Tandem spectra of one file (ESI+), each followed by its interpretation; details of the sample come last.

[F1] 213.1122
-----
55.055 / 21,
78.047 / 20,
79.055 / 68 C6H7+ (loss of C5H10O4),
83.050 / 69 C5H7O+ (loss of C6H10O3),
91.055 / 35,
95.050 / 25,
103.055 / 74 C8H7+ (loss of C3H10O4),
105.070 / 51 C8H9+ (loss of C3H8O4),
106.041 / 16,
107.049 / 539 C7H7O+ (loss of C4H10O3),
115.055 / 34,
120.057 / 19,
123.044 / 50 C7H7O2+ (loss of C4H10O2),
124.052 / 21,
131.049 / 25,
135.080 / 151 C9H11O+ (loss of C2H6O3),
145.076 / 16,
152.047 / 23,
153.139 / 25,
154.062 / 24,
154.122 / 38,
163.075 / 294 C10H11O2+ (loss of CH6O2),
167.070 / 999 C9H11O3+ (loss of C2H6O),
180.078 / 33,
195.101 / 185 C11H15O3+ (loss of H2O),
195.157 / 79,
196.145 / 31,
213.112 / 43 precursor
-----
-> Tentatively 4-(3-hydroxypropyl)-2,6-dimethoxyphenol, COc1cc(CCCO)cc(OC)c1O (C11H16O4, [M+H]+). Likely class: Phenols. (p = 0.66). Collision energy 27.5.
Ranked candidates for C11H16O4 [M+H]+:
  4-(3-hydroxypropyl)-2,6-dimethoxyphenol, COc1cc(CCCO)cc(OC)c1O (66%)
  other (34%)

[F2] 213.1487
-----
55.055 / 140 C4H7+ (loss of C8H14O3),
57.034 / 197 C3H5O+ (loss of C9H16O2),
67.055 / 634 C5H7+ (loss of C7H14O3),
69.071 / 230 C5H9+ (loss of C7H12O3),
71.013 / 72 C3H3O2+ (loss of C9H18O),
71.050 / 48 C4H7O+ (loss of C8H14O2),
79.055 / 488 C6H7+ (loss of C6H14O3),
81.034 / 67 C5H5O+ (loss of C7H16O2),
81.071 / 341 C6H9+ (loss of C6H12O3),
83.050 / 174 C5H7O+ (loss of C7H14O2),
85.065 / 46 C5H9O+ (loss of C7H12O2),
91.055 / 166 C7H7+ (loss of C5H14O3),
93.070 / 624 C7H9+ (loss of C5H12O3),
95.050 / 75 C6H7O+ (loss of C6H14O2),
95.086 / 88 C7H11+ (loss of C5H10O3),
97.065 / 225 C6H9O+ (loss of C6H12O2),
97.102 / 96 C7H13+ (loss of C5H8O3),
105.070 / 54 C8H9+ (loss of C4H12O3),
107.086 / 367 C8H11+ (loss of C4H10O3),
109.102 / 48 C8H13+ (loss of C4H8O3),
117.070 / 58 C9H9+ (loss of C3H12O3),
119.086 / 107 C9H11+ (loss of C3H10O3),
121.101 / 162 C9H13+ (loss of C3H8O3),
133.102 / 57 C10H13+ (loss of C2H8O3),
135.117 / 999 C10H15+ (loss of C2H6O3),
145.101 / 196 C11H13+ (loss of CH8O3),
163.112 / 152 C11H15O+ (loss of CH6O2),
181.123 / 189 C11H17O2+ (loss of CH4O)
-----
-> Ion C12H21O3+, likely [M+H]+ of C12H20O3; structure open. (p = 0.79). Collision energy 27.5.

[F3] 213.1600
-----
55.055 / 168 C4H7+ (loss of C7H14N2O2),
56.014 / 11,
58.066 / 10,
70.066 / 19,
71.086 / 347 C5H11+ (loss of C6H10N2O2),
72.082 / 156 C4H10N+ (loss of C7H11NO2),
83.086 / 18,
93.070 / 20,
98.061 / 704 C5H8NO+ (loss of C6H13NO),
99.081 / 246 C6H11O+ (loss of C5H10N2O),
100.113 / 16,
107.050 / 11,
107.086 / 11,
109.065 / 13,
111.081 / 11,
112.112 / 13,
114.128 / 31,
115.087 / 999 C5H11N2O+ (loss of C6H10O),
116.107 / 11,
127.075 / 11,
155.070 / 19,
167.071 / 10,
170.154 / 14,
213.160 / 63 precursor
-----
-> Ion C11H21N2O2+, likely [M+H]+ of C11H20N2O2; structure open. (p = 0.71). Collision energy 27.5.

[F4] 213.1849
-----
55.019 / 84 C3H3O+ (loss of C10H22O),
55.055 / 317 C4H7+ (loss of C9H18O2),
67.055 / 133 C5H7+ (loss of C8H18O2),
69.071 / 201 C5H9+ (loss of C8H16O2),
71.050 / 151 C4H7O+ (loss of C9H18O),
79.055 / 116 C6H7+ (loss of C7H18O2),
81.071 / 267 C6H9+ (loss of C7H16O2),
83.086 / 299 C6H11+ (loss of C7H14O2),
93.070 / 220 C7H9+ (loss of C6H16O2),
95.086 / 404 C7H11+ (loss of C6H14O2),
97.065 / 188 C6H9O+ (loss of C7H16O),
97.102 / 175 C7H13+ (loss of C6H12O2),
99.081 / 341 C6H11O+ (loss of C7H14O),
100.113 / 72,
107.086 / 400 C8H11+ (loss of C5H14O2),
109.102 / 130 C8H13+ (loss of C5H12O2),
111.081 / 212 C7H11O+ (loss of C6H14O),
114.128 / 155,
121.101 / 633,
125.096 / 118 C8H13O+ (loss of C5H12O),
127.039 / 88,
135.117 / 144 C10H15+ (loss of C3H10O2),
137.133 / 86 C10H17+ (loss of C3H8O2),
149.133 / 78 C11H17+ (loss of C2H8O2),
177.164 / 999 C13H21+ (loss of 2 H2O),
195.138 / 82,
195.174 / 156 C13H23O+ (loss of H2O),
213.183 / 84 precursor
-----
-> Ion C13H25O2+, likely [M+H]+ of C13H24O2; structure open. (p = 0.88). Collision energy 27.5.

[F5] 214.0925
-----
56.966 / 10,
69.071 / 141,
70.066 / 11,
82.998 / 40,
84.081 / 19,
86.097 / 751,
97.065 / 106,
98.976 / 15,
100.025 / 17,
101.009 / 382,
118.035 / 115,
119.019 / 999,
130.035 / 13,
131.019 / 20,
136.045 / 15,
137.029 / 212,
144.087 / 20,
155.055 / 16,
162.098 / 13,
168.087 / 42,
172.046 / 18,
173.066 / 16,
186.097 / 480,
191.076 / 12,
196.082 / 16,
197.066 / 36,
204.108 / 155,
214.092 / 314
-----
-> Losses from the precursor: CO to 186.097. No formula scored well. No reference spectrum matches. Collision energy 27.5.

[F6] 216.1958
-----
55.019 / 24,
55.055 / 233 C4H7+ (loss of C8H19NO2),
57.071 / 69 C4H9+ (loss of C8H17NO2),
67.055 / 56 C5H7+ (loss of C7H19NO2),
69.071 / 180 C5H9+ (loss of C7H17NO2),
71.086 / 25,
73.066 / 15,
79.055 / 28,
81.071 / 98 C6H9+ (loss of C6H17NO2),
83.050 / 66 C5H7O+ (loss of C7H19NO),
83.086 / 188 C6H11+ (loss of C6H15NO2),
89.060 / 16,
93.070 / 43 C7H9+ (loss of C5H17NO2),
95.086 / 72 C7H11+ (loss of C5H15NO2),
97.065 / 36,
97.102 / 101 C7H13+ (loss of C5H13NO2),
101.060 / 25,
107.086 / 44 C8H11+ (loss of C4H15NO2),
111.044 / 99,
111.081 / 25,
121.101 / 51 C9H13+ (loss of C3H13NO2),
125.096 / 29,
129.055 / 15,
155.070 / 90,
163.148 / 35,
173.081 / 79,
198.185 / 999 C12H24NO+ (loss of H2O),
216.196 / 942 precursor
-----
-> Ion C12H26NO2+, likely [M+H]+ of C12H25NO2; structure open. (p = 0.88). Collision energy 27.5.
Ranked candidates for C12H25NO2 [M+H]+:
  12-Aminododecanoic acid, NCCCCCCCCCCCC(=O)O (22%)
  other (78%)

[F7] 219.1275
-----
55.055 / 104 C4H7+ (loss of C4H12N4OS),
56.966 / 22,
60.045 / 394 C2H6NO+ (loss of C6H13N3S),
61.011 / 51 C2H5S+ (loss of C6H14N4O),
72.081 / 301 C4H10N+ (loss of C4H9N3OS),
73.065 / 254 C4H9O+ (loss of C4H10N4S),
86.097 / 272 C5H12N+ (loss of C3H7N3OS),
87.056 / 14,
90.038 / 111 C3H8NS+ (loss of C5H11N3O),
97.076 / 23,
98.061 / 13,
98.976 / 62,
106.033 / 25,
114.103 / 54 C5H12N3+ (loss of C3H7NOS),
115.087 / 78 C5H11N2O+ (loss of C3H8N2S),
116.986 / 28,
118.032 / 134 C4H8NOS+ (loss of C4H11N3),
128.107 / 12,
132.102 / 239,
154.932 / 16,
159.095 / 506 C7H15N2S+ (loss of CH4N2O),
160.079 / 721 C7H14NOS+ (loss of CH5N3),
172.942 / 18,
173.129 / 124,
177.105 / 37 C7H17N2OS+ (loss of CH2N2),
201.122 / 22,
202.100 / 120 C8H16N3OS+ (loss of NH3),
219.127 / 999 precursor
-----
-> Ion C8H19N4OS+, likely [M+H]+ of C8H18N4OS; structure open. Likely class: Carboxylic acids and derivatives. (p = 0.85). Collision energy 27.5.

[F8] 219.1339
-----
55.055 / 51 C4H7+ (loss of C5H12N2O4),
56.966 / 99,
60.045 / 999 C2H6NO+ (loss of C7H13NO3),
69.071 / 29,
72.082 / 173 C4H10N+ (loss of C5H9NO4),
73.066 / 98 C4H9O+ (loss of C5H10N2O3),
86.097 / 761 C5H12N+ (loss of C4H7NO4),
87.056 / 42 C3H7N2O+ (loss of C6H12O3),
90.038 / 45,
90.056 / 47 C3H8NO2+ (loss of C6H11NO2),
98.976 / 235,
116.986 / 168,
118.032 / 52,
119.019 / 42,
128.107 / 39,
132.102 / 519 C6H14NO2+ (loss of C3H5NO2),
134.997 / 113,
154.932 / 35,
159.095 / 176,
160.079 / 286,
172.942 / 93,
173.129 / 355 C8H17N2O2+ (loss of CH2O2),
177.008 / 64,
190.953 / 114,
201.124 / 60 C9H17N2O3+ (loss of H2O),
202.101 / 40,
203.143 / 81,
213.969 / 31
-----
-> [M+H]+ of C9H18N2O4; a weak lead is Serylleucine, CC(C)CC(NC(=O)C(N)CO)C(=O)O or something close to it. Likely class: Carboxylic acids and derivatives. (p = 0.60). Collision energy 27.5.
Ranked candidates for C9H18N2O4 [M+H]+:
  Serylleucine, CC(C)CC(NC(=O)C(N)CO)C(=O)O (60%)
  Ser-Ile, CCC(C)C(NC(=O)C(N)CO)C(=O)O (5%)
  other (35%)

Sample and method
Source given for the study: Rostellularia procumbens
Instrument: Q Exactive
Project: Reference metabolome of Rostellularia procumbens, several tissues, redundant spectra removed
